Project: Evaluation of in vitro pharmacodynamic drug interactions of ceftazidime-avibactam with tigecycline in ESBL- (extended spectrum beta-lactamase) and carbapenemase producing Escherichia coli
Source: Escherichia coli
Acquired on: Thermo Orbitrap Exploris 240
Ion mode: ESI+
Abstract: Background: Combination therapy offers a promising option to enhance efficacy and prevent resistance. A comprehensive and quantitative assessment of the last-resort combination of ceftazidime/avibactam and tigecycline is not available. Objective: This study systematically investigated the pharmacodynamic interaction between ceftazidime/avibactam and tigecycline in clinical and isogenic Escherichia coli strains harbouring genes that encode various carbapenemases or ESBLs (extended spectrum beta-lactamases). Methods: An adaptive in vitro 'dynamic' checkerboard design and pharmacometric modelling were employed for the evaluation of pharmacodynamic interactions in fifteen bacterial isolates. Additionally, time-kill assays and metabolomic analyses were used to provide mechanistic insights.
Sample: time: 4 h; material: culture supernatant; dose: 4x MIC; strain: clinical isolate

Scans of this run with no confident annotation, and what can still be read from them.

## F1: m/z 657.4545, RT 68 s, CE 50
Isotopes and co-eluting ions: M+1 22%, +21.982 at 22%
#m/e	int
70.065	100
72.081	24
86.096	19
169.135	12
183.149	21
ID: Small ions: 86.096 C5H12N+, 72.081 C4H10N+, 70.065 C4H8N+. Commonly read as 86.096 (leucine or isoleucine immonium), 70.065 (proline immonium), though other structures fit.

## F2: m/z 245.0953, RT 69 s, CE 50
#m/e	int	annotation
69.070	7	C5H9+
70.065	3
86.096	100	C5H12N+
120.081	2
125.071	1
132.102	2
181.097	3
ID: Ion C10H17N2O3S+, likely [M+H]+ of C10H16N2O3S; structure open. Likely class: Carboxylic acids and derivatives. (p = 0.76) The spectrum may be mixed.
Ranked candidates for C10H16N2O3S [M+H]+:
  Cyclo(L-Pro-OMet), C[S+]([O-])CCC1NC(=O)C2CCCN2C1=O, p=0.15
  not listed, p=0.85

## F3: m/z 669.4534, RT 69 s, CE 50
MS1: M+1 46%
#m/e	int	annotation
86.097	37	C5H12N+
169.134	40	C9H17N2O+
183.149	100	C10H19N2O+
306.138	35
381.232	32
496.200	34
ID: Ion formula probably C33H61N6O8+. A better scan would help confirm this. (p = 0.71)
